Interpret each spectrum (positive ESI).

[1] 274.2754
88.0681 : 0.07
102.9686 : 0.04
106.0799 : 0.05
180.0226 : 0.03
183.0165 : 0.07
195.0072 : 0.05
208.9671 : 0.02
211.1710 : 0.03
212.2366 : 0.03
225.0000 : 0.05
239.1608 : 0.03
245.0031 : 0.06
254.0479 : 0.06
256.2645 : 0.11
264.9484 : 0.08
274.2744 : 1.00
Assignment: Ion formula C16H36NO2+; adduct and structure open. A better scan would help confirm this. Elutes at 5.3 min.

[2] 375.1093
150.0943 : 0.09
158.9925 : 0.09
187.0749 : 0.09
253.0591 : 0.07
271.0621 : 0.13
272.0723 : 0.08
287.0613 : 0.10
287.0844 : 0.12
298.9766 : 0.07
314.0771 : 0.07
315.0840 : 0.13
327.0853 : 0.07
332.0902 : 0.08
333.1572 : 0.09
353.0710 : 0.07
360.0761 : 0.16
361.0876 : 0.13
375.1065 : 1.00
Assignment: Ion formula C19H19O8+; adduct and structure open. A better scan would help confirm this. Elutes at 4.4 min.

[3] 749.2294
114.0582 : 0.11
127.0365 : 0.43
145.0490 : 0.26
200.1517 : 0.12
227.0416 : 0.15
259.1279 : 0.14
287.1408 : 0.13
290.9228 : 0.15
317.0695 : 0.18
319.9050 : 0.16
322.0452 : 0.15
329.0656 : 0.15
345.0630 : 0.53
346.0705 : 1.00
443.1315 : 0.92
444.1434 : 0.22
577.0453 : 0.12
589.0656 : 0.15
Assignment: Best ion formula, uncertain: C33H42NaO18+. A better scan would help confirm this. Elutes at 4.4 min.
Fragment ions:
  m/z 127.0365 C4H8NaO3+
  m/z 145.0490 C6H9O4+
  m/z 259.1279 C14H20NaO3+
  m/z 317.0695 C9H17O12+
  m/z 577.0453 C22H18NaO17+ (loss of C11H24O)

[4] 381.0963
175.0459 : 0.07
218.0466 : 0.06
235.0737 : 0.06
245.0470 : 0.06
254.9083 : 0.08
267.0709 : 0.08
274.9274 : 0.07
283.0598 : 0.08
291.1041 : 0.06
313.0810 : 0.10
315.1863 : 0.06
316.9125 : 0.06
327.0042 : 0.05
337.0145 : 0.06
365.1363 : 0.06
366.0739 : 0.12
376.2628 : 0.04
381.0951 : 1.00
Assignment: Best ion formula, uncertain: C19H18NaO7+. A better scan would help confirm this. Elutes at 4.1 min.

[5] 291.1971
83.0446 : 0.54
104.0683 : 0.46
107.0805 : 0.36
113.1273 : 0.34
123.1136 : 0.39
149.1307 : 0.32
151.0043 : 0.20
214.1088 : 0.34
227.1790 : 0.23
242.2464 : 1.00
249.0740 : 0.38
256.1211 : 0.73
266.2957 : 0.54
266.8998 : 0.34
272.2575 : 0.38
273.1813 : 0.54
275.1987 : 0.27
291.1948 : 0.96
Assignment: Best ion formula, uncertain: C18H27O3+. A better scan would help confirm this. Elutes at 5.4 min.

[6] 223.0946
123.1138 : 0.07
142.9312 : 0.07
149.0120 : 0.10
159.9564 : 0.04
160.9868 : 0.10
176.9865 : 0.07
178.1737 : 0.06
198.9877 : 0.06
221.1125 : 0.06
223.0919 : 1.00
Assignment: Best ion formula, uncertain: C10H16NaO4+. Another ion of the same compound would help confirm this. Elutes at 4.6 min.

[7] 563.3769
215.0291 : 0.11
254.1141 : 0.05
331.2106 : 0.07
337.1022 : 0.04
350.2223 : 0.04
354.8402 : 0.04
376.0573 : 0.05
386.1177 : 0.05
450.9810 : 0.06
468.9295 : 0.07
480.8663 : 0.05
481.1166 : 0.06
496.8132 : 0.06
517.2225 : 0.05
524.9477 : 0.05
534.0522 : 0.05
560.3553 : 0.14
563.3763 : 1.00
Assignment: Best ion formula, uncertain: C27H56NaO10+. Another ion of the same compound would help confirm this. Elutes at 5.4 min.

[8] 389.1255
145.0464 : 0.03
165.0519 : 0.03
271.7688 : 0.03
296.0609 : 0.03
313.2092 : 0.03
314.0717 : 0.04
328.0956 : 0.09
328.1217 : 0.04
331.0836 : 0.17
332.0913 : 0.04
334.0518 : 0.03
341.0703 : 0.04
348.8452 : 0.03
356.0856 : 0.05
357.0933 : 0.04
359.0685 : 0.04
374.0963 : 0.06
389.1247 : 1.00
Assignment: Ion formula C20H21O8+; adduct and structure open. A better scan would help confirm this. Elutes at 5.4 min.

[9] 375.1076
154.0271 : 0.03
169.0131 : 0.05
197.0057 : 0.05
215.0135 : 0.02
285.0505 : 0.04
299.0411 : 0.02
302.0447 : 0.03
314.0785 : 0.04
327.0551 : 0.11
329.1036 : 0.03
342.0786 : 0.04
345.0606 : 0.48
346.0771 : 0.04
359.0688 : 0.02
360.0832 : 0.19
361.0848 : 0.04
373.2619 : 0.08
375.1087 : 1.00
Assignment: Ion C19H19O8+, likely [M+H]+ of C19H18O8; structure open. Likely class: Flavonoids. Elutes at 5.3 min.
Fragment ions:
  m/z 169.0131 C7H5O5+
  m/z 197.0057 C8H5O6+ (loss of C11H14O2)
  m/z 329.1036 C18H17O6+ (loss of CH2O2)
  m/z 345.0606 C17H13O8+ (loss of C2H6)
  m/z 375.1087 precursor

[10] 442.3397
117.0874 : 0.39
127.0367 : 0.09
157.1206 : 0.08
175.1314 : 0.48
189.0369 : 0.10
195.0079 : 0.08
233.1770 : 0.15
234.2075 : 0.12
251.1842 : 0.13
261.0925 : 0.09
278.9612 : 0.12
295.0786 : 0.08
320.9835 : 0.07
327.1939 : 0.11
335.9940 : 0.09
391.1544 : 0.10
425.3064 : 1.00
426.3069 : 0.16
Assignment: Tentatively PPG (7), CC(O)COC(C)COC(C)COC(C)COC(C)COC(C)COC(C)CO or a related isomer (C21H44O8, [M+NH4]+). Likely class: Organooxygen compounds. Elutes at 4.2 min.
Candidates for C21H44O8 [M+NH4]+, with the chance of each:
  PPG (7), CC(O)COC(C)COC(C)COC(C)COC(C)COC(C)COC(C)CO, p=22%
  OCCCOCCCOCCCOCCCOCCCOCCCOCCCO, p=10%
  CC(O)COCC(C)OCC(C)OCC(C)OCC(C)OCC(C)OCC(C)O, p=5%
  not listed, p=63%
Fragment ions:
  m/z 157.1206 C9H17O2+
  m/z 175.1314 C9H19O3+
  m/z 234.2075 C12H28NO3+
  m/z 251.1842 C12H27O5+ (loss of C9H21NO3)
  m/z 425.3064 C21H45O8+ (loss of NH3)

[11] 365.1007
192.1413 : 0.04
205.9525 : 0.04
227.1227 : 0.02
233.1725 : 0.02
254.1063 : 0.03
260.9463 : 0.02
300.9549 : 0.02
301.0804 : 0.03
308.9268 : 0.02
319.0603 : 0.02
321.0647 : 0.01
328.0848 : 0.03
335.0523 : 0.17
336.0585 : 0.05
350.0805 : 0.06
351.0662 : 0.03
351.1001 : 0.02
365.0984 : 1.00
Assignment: Ion C19H18NaO6+, likely [M+Na]+ of C19H18O6; structure open. Elutes at 5.3 min.

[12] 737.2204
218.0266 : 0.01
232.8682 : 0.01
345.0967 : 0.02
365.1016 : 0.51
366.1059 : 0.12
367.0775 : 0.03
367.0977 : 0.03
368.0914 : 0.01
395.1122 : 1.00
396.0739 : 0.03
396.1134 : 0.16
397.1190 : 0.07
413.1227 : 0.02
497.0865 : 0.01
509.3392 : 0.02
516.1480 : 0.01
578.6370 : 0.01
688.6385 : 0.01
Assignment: Best ion formula, uncertain: C32H42NaO18+. A better scan would help confirm this. Elutes at 4.9 min.

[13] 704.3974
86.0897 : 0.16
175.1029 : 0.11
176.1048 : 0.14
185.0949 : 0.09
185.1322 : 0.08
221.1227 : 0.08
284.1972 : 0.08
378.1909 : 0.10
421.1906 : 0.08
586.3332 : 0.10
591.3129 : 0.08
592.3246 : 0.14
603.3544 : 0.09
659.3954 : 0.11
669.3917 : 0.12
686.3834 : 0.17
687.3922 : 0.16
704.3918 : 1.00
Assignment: Ion C34H54N7O9+, likely [M+H]+ of C34H53N7O9; structure open. Likely class: Carboxylic acids and derivatives. A better scan would help confirm this. Elutes at 4.4 min.
Fragment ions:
  m/z 185.0949 C13H13O+
  m/z 185.1322 C14H17+
  m/z 221.1227 C7H17N4O4+
  m/z 421.1906 C16H29N4O9+
  m/z 686.3834 C34H52N7O8+ (loss of H2O)
  m/z 704.3918 precursor

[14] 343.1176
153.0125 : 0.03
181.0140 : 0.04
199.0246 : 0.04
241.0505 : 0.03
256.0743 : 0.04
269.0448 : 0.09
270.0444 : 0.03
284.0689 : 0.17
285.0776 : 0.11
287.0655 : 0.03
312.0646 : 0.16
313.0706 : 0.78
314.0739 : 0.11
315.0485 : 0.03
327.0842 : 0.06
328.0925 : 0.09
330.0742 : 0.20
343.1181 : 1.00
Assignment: Likely 6-Demethoxytangeretin, COc1ccc(-c2cc(=O)c3c(OC)cc(OC)c(OC)c3o2)cc1 or a close isomer (C19H18O6, [M+H]+). Likely class: Flavonoids. Elutes at 4.9 min.
Candidates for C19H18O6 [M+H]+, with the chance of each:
  6-Demethoxytangeretin, COc1ccc(-c2cc(=O)c3c(OC)cc(OC)c(OC)c3o2)cc1, p=23%
  Scutellarein tetramethyl ether, COc1ccc(-c2cc(=O)c3c(OC)c(OC)c(OC)cc3o2)cc1, p=11%
  COc1ccc(-c2coc3c(OC)c(OC)cc(OC)c3c2=O)cc1, p=4%
  not listed, p=62%
Fragment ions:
  m/z 181.0140 C8H5O5+ (loss of C11H14O)
  m/z 199.0246 C8H7O6+ (loss of C11H12)
  m/z 269.0448 C15H9O5+ (loss of C4H10O)
  m/z 313.0706 C17H13O6+ (loss of C2H6)
  m/z 327.0842 C18H15O6+ (loss of CH4)
  m/z 343.1181 precursor

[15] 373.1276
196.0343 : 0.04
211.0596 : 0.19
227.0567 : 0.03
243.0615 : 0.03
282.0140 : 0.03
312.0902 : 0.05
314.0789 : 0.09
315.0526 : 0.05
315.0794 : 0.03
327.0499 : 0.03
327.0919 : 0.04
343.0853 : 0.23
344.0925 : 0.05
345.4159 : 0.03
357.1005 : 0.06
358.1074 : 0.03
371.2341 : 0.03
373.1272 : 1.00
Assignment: Ion formula C20H21O7+; adduct and structure open. A better scan would help confirm this. Elutes at 4.9 min.

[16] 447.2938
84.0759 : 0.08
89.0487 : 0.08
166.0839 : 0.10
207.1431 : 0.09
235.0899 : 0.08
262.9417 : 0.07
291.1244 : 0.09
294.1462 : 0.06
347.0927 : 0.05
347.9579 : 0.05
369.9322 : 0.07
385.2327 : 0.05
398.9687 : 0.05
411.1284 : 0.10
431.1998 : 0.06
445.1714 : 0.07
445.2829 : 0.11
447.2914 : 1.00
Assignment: Best ion formula, uncertain: C21H44NaO8+. Another ion of the same compound would help confirm this. Elutes at 4.3 min.

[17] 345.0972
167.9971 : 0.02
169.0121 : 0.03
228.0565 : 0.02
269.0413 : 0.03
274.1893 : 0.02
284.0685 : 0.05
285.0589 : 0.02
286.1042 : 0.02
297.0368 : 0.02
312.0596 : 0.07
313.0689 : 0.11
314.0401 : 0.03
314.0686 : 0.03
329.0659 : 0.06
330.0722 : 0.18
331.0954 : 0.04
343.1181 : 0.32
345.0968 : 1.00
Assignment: Ion C18H17O7+, likely [M+H]+ of C18H16O7; structure open. Likely class: Flavonoids. Elutes at 4.9 min.
Fragment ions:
  m/z 169.0121 C7H5O5+ (loss of C11H12O2)
  m/z 269.0413 C15H9O5+ (loss of C3H8O2)
  m/z 297.0368 C16H9O6+ (loss of C2H8O)
  m/z 313.0689 C17H13O6+ (loss of CH4O)
  m/z 329.0659 C17H13O7+ (loss of CH4)
  m/z 345.0968 precursor

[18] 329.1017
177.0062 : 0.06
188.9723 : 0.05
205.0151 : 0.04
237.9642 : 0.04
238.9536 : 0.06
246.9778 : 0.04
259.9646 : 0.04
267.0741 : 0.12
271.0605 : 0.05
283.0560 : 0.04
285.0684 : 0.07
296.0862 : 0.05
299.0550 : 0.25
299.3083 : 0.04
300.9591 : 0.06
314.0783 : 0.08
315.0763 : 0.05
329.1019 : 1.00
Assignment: Ion formula C18H17O6+; adduct and structure open. Elutes at 4.1 min.

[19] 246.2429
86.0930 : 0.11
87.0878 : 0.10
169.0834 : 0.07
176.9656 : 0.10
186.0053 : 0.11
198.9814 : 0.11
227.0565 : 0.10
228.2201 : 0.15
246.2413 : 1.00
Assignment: Best ion formula, uncertain: C14H32NO2+. A better scan would help confirm this. Elutes at 4.2 min.

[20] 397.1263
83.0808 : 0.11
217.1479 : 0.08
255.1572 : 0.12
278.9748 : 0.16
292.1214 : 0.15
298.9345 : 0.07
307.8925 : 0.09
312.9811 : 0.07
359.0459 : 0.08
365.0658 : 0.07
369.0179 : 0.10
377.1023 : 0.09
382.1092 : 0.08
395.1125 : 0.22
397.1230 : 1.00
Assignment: Best ion formula, uncertain: C20H22NaO7+. A better scan would help confirm this. Elutes at 4.9 min.

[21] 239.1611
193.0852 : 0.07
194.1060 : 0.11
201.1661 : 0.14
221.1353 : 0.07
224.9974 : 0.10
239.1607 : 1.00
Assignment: Ion formula C12H24NaO3+; adduct and structure open. Another ion of the same compound would help confirm this. Elutes at 4.3 min.

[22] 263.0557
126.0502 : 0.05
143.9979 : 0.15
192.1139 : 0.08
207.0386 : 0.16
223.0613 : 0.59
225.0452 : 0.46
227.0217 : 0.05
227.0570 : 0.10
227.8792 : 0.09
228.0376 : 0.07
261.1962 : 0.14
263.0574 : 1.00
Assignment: Reads as siloxane background ion. Elutes at 4.7 min.

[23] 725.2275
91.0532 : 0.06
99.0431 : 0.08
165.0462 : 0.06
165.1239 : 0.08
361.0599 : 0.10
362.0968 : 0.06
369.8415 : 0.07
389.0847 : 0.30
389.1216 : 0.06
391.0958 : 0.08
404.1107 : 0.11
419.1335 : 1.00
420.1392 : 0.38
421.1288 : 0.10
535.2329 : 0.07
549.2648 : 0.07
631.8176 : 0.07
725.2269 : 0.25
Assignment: Best ion formula, uncertain: C33H41O18+. Elutes at 4.1 min.
Candidates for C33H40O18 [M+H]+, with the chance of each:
  Natsudaidain 3-(4-O-3-hydroxy-3-methylglutaroylglucoside), COc1ccc(-c2oc3c(OC)c(OC)c(OC)c(OC)c3c(=O)c2OC2OC(CO)C(OC(=O)CC(C)(O)CC(=O)O)C(O)C2O)cc1OC, p=14%
  COc1ccc(-c2oc3c(OC)c(OC)c(OC)c(OC)c3c(=O)c2OC2OC(COC(=O)CC(C)(O)CC(=O)O)C(O)C(O)C2O)cc1OC, p=6%
  not listed, p=80%
Fragment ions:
  m/z 91.0532 C7H7+
  m/z 99.0431 C5H7O2+
  m/z 389.0847 C19H17O9+
  m/z 389.1216 C20H21O8+
  m/z 391.0958 C26H15O4+
  m/z 419.1335 C21H23O9+
  m/z 725.2269 precursor

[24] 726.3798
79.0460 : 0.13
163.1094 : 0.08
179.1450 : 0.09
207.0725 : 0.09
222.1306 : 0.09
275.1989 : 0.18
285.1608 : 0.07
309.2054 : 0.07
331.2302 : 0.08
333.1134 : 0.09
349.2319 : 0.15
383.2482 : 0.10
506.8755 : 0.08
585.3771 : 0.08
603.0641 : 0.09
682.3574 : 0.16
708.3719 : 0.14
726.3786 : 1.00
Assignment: Ion C34H53N7NaO9+, likely [M+Na]+ of C34H53N7O9; structure open. A better scan would help confirm this. Elutes at 4.5 min.
Fragment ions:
  m/z 163.1094 C9H16NaO+
  m/z 708.3719 C34H51N7NaO8+ (loss of H2O)
  m/z 726.3786 precursor

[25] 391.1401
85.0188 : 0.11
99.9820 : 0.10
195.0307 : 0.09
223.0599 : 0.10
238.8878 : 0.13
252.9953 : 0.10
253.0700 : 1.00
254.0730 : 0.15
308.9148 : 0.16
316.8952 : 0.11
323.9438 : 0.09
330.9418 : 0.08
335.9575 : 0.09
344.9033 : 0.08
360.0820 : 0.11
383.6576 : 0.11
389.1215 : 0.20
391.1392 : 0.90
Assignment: Best ion formula, uncertain: C21H19N4O4+. Elutes at 5.1 min.
Candidates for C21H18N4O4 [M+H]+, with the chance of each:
  COc1ccc(OC)c(C2c3ccc(O)cc3Oc3nc(N)c(C#N)c(N)c32)c1, p=6%
  COc1ccc(C2c3ccc(O)cc3Oc3nc(N)c(C#N)c(N)c32)cc1OC, p=4%
  not listed, p=90%
Fragment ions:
  m/z 223.0599 C12H7N4O+ (loss of C9H12O3)
  m/z 253.0700 C13H9N4O2+ (loss of C8H10O2)
  m/z 391.1392 precursor

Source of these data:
Organism or sample type: Citrus sinensis
Instrument: maXis 4G
Study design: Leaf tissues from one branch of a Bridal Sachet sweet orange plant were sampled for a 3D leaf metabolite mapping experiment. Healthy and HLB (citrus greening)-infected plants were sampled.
This injection: extract: ethanol (100%); material: leaf
Study: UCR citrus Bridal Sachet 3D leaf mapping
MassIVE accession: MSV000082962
